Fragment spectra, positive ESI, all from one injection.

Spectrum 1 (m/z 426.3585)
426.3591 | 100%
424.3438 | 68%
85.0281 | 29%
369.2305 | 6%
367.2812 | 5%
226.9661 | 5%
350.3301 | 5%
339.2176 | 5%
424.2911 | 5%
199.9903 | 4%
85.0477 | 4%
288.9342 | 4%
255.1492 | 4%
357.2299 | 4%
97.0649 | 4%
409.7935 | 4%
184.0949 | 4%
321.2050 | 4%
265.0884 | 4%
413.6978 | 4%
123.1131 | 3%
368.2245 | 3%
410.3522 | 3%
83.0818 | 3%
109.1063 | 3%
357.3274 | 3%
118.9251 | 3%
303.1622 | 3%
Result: Ion formula probably C25H48NO4+. This scan alone may not settle the call. Observed at 6.3 min.

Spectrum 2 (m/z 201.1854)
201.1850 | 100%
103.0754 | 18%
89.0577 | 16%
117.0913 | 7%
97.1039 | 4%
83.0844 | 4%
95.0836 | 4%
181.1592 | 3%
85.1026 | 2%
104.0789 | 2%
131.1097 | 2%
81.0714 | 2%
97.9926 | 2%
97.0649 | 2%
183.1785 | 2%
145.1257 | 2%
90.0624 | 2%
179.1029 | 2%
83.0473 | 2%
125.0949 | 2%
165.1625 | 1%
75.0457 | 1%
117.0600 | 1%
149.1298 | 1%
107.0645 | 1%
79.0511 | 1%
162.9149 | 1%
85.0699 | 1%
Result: The ion is C12H25O2+. This scan alone may not settle the call. Observed at 6.1 min.

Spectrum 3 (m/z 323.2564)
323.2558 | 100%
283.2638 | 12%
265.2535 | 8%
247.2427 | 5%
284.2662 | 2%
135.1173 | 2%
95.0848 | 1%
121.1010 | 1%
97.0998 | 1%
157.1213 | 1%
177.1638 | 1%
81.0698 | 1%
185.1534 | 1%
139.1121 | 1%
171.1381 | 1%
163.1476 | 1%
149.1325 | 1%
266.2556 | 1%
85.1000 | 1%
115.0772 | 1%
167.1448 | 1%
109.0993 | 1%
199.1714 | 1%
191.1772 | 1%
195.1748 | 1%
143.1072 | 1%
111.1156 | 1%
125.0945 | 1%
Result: Ion formula probably C18H36NaO3+. Observed at 6.3 min.

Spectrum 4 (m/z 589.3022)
299.1389 | 100% = C17H19N2O3+
303.1704 | 39% = C17H23N2O3+
180.1020 | 30% = C10H14NO2+
300.1403 | 18%
301.1571 | 15% = C20H19N3+•
589.3088 | 11%
464.2251 | 11%
238.1090 | 6%
587.2859 | 6%
225.1052 | 5%
226.1103 | 4%
303.1225 | 4%
518.3118 | 4%
305.1733 | 4%
240.1271 | 4%
466.2388 | 4%
297.1302 | 3%
465.2158 | 3%
211.1279 | 3%
Result: [M+H]+ of C33H40N4O6; a weak lead is C=CC1=C(C)C(Cc2[nH]c(Cc3[nH]c(C=C4NC(=O)C(C)=C4CC)c(C)c3CCC(=O)O)c(CCC(=O)O)c2C)NC1=O or something close to it. Observed at 6.1 min.

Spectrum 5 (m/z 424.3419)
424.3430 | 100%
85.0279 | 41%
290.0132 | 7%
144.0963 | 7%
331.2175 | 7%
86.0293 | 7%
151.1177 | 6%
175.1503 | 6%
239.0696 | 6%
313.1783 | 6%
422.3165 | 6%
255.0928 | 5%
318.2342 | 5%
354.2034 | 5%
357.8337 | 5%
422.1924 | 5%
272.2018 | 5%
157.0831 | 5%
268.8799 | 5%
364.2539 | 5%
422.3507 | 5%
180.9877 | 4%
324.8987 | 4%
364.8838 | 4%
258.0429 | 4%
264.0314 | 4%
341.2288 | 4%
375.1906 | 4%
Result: The ion is C25H46NO4+. This scan alone may not settle the call. Observed at 6.2 min.

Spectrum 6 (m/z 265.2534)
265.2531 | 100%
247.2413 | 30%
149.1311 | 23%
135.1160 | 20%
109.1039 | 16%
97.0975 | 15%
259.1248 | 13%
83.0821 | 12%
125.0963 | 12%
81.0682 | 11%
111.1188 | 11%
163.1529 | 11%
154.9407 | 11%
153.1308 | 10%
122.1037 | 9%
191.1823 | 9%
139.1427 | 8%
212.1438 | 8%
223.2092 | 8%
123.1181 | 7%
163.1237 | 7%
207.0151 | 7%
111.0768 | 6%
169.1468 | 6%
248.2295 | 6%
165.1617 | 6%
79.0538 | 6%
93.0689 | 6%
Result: The ion is C18H33O+. Observed at 6.3 min.

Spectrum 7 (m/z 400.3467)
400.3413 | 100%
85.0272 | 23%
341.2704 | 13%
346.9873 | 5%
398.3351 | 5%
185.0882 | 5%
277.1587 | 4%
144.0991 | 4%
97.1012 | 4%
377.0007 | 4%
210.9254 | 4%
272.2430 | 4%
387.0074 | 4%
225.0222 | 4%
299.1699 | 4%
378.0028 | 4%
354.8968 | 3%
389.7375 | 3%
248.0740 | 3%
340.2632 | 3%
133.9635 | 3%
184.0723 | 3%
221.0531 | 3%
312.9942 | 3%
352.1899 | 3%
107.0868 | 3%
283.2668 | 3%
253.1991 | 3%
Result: By mass alone: 97.1012 C7H13+. Observed at 6.2 min.

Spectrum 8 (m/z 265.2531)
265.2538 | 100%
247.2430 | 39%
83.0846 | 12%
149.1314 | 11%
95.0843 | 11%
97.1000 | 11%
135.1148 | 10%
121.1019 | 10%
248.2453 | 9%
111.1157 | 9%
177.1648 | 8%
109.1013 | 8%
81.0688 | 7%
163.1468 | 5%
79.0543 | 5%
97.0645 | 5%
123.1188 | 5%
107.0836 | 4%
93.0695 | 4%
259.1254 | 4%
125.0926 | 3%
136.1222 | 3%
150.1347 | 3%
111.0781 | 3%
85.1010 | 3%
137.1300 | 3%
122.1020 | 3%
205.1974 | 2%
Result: By mass alone: 109.1013 C8H13+, 97.0645 C6H9O+, 93.0695 C7H9+, 85.1010 C6H13+, 79.0543 C6H7+. Observed at 6.3 min.

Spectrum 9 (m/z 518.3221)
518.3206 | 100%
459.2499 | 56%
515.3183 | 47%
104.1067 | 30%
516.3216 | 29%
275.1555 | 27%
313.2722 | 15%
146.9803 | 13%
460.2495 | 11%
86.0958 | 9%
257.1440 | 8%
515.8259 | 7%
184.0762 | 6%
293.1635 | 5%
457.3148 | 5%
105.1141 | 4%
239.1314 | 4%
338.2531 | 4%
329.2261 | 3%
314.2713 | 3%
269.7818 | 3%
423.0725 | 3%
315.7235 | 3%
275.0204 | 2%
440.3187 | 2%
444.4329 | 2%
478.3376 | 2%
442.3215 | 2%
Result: Tentatively the lipid LPC 16:0 (C24H50NO7P, [M+Na]+). Observed at 6.1 min.

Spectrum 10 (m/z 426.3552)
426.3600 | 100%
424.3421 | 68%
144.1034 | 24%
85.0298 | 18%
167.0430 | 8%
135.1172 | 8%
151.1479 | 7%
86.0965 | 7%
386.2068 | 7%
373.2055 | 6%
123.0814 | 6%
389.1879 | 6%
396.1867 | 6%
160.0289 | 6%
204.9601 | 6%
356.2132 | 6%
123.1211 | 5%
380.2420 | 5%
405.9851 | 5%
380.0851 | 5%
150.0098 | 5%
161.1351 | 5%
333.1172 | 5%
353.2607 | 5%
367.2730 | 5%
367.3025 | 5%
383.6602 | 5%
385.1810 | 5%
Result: By mass alone: 151.1479 C11H19+, 86.0965 C5H12N+. Observed at 6.2 min.

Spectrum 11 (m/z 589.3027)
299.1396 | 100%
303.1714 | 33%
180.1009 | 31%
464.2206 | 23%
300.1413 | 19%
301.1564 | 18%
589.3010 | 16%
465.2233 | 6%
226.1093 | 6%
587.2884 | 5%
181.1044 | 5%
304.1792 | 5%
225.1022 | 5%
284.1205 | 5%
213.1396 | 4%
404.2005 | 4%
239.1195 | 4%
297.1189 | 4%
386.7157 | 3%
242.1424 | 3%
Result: The ion is C33H41N4O6+. Observed at 6.1 min.

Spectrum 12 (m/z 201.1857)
201.1852 | 100% = precursor
89.0595 | 24%
103.0748 | 18% = C5H11O2+ (C7H14 lost)
117.0898 | 9%
101.0593 | 8% = C5H9O2+ (C7H16 lost)
97.1003 | 8% = C7H13+ (C5H12O2 lost)
97.9901 | 5%
75.0448 | 5% = C3H7O2+ (C9H18 lost)
97.0647 | 5% = C6H9O+ (C6H16O lost)
83.0845 | 4% = C6H11+ (C6H14O2 lost)
183.1767 | 4%
109.1028 | 4%
95.0839 | 4%
85.1008 | 3% = C6H13+ (C6H12O2 lost)
83.0490 | 3% = C5H7O+ (C7H18O lost)
87.0441 | 3% = C4H7O2+ (C8H18 lost)
181.1571 | 2%
145.1206 | 2%
156.0246 | 2%
131.1051 | 2%
158.1244 | 2%
134.0082 | 2%
179.1071 | 2%
125.0920 | 2%
107.0670 | 2%
143.1086 | 1%
87.0795 | 1% = C5H11O+ (C7H14O lost)
163.1449 | 1%
Result: Ion C12H25O2+, likely [M+H]+ of C12H24O2; structure open. This scan alone may not settle the call. Observed at 6.1 min.

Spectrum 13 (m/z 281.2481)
263.2377 | 100%
97.1006 | 72% = C7H13+ (C11H20O2 lost)
245.2271 | 70%
83.0849 | 61% = C6H11+ (C12H22O2 lost)
111.1165 | 47% = C8H15+ (C10H18O2 lost)
95.0853 | 30% = C7H11+ (C11H22O2 lost)
165.1276 | 24% = C11H17O+ (C7H16O lost)
81.0694 | 24% = C6H9+
125.1321 | 24% = C9H17+ (C9H16O2 lost)
179.1437 | 23% = C12H19O+ (C6H14O lost)
264.2408 | 21%
133.1007 | 21% = C10H13+ (C8H20O2 lost)
109.1006 | 20% = C8H13+ (C10H20O2 lost)
147.1173 | 20% = C11H15+ (C7H18O2 lost)
175.1479 | 20%
161.1331 | 20%
151.1118 | 17% = C10H15O+ (C8H18O lost)
193.1590 | 17% = C13H21O+ (C5H12O lost)
281.2482 | 16% = precursor
149.1325 | 16% = C11H17+ (C7H16O2 lost)
135.1170 | 16% = C10H15+ (C8H18O2 lost)
121.1005 | 15% = C9H13+ (C9H20O2 lost)
123.1160 | 15% = C9H15+ (C9H18O2 lost)
207.1748 | 13% = C14H23O+ (C4H10O lost)
119.0850 | 13% = C9H11+ (C9H22O2 lost)
189.1640 | 12%
221.2266 | 12% = C16H29+ (C2H4O2 lost)
246.2302 | 12%
Result: Ion C18H33O2+, likely [M+H]+ of C18H32O2; structure open. Observed at 6.0 min.

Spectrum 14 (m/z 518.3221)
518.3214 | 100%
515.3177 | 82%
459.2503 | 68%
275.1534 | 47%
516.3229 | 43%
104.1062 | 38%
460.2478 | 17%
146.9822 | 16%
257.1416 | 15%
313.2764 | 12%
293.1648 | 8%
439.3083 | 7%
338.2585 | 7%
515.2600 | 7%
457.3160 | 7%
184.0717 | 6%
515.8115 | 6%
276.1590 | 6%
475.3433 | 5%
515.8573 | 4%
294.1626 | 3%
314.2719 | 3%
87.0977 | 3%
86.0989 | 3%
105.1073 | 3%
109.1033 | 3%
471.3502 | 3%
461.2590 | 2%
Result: Tentatively the lipid LPC 16:0 (C24H50NO7P, [M+Na]+). Observed at 6.1 min.

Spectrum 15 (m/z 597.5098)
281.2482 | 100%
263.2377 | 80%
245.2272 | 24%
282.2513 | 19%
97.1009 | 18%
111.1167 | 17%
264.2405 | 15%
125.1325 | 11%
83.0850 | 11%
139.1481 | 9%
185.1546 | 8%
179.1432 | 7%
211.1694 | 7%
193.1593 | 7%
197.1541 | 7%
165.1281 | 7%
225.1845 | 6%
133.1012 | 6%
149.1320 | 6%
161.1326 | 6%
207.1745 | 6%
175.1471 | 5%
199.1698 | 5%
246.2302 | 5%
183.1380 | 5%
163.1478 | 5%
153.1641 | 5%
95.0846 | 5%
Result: The ion is C36H69O6+. Observed at 6.0 min.

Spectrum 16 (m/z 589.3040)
299.1386 | 100% = C17H19N2O3+
303.1686 | 43%
180.1022 | 34% = C10H14NO2+
300.1426 | 19%
464.2160 | 16% = C26H30N3O5+ (C7H11NO lost)
589.2979 | 14% = precursor
301.1577 | 10% = C22H21O+
587.2889 | 7%
181.1094 | 7%
239.1224 | 7% = C8H19N2O6+
304.1698 | 6%
303.1342 | 5% = C16H19N2O4+
297.1266 | 5% = C22H17O+
225.1018 | 5% = C14H13N2O+
196.1014 | 5%
298.1232 | 4%
302.1581 | 4%
459.2434 | 4% = C32H31N2O+ (CH10N2O5 lost)
124.0742 | 4%
466.2259 | 3%
478.7254 | 3%
Result: [M+H]+ of C33H40N4O6; a weak lead is C=CC1=C(C)C(Cc2[nH]c(Cc3[nH]c(C=C4NC(=O)C(C)=C4CC)c(C)c3CCC(=O)O)c(CCC(=O)O)c2C)NC1=O or something close to it. Likely class: Tetrapyrroles and derivatives. Observed at 6.2 min.

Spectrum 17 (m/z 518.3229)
518.3223 | 100% = precursor
104.1067 | 39% = C5H14NO+
459.2489 | 38% = C21H41NaO7P+ (C3H9N lost)
515.3135 | 20%
515.8167 | 15%
516.3208 | 11%
460.2598 | 11%
275.1523 | 10%
86.0968 | 8% = C5H12N+
313.2710 | 6%
146.9835 | 5% = C4H4O4P+
457.3165 | 3%
516.2736 | 3%
174.9200 | 3%
439.3064 | 3%
314.2882 | 2%
516.2355 | 2%
105.1096 | 2%
478.3293 | 2% = C24H49NO6P+ (HNaO lost)
474.7222 | 2%
149.0121 | 2%
184.0720 | 2%
198.9711 | 2%
355.2451 | 2%
432.6741 | 2%
399.1937 | 2%
516.7679 | 2%
330.1454 | 2%
Result: Tentatively the lipid LPC 16:0 (C24H50NO7P, [M+Na]+). Observed at 6.1 min.

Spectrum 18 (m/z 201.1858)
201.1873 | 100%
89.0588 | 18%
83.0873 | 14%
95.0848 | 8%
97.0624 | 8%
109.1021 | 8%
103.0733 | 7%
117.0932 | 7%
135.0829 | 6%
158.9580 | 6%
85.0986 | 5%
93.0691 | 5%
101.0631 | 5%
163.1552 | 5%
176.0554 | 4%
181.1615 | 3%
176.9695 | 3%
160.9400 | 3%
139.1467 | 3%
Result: No confident match or formula. Observed at 6.1 min.

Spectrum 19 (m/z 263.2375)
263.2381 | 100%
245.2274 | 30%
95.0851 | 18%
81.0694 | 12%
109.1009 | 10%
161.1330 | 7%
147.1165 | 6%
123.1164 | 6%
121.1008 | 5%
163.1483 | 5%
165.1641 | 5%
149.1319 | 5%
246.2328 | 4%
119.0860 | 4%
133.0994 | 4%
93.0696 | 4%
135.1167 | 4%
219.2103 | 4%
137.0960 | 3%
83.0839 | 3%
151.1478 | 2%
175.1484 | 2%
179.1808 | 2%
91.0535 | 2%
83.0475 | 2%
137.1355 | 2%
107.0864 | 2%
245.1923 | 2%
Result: By mass alone: 163.1483 C12H19+, 151.1478 C11H19+, 149.1319 C11H17+, 147.1165 C11H15+, 137.0960 C9H13O+, 135.1167 C10H15+, 123.1164 C9H15+, 121.1008 C9H13+, 109.1009 C8H13+, 95.0851 C7H11+, 93.0696 C7H9+, 81.0694 C6H9+. Observed at 6.0 min.

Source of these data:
Source: Homo sapiens
MS platform: impact
Sample metadata: time: day 0; clinical group: healthy; material: feces; extract: ethanol-water (9:1); method: C18 reverse phase, ESI positive, Maxis Impact HD
Title: Malawi Legume Study
Accession: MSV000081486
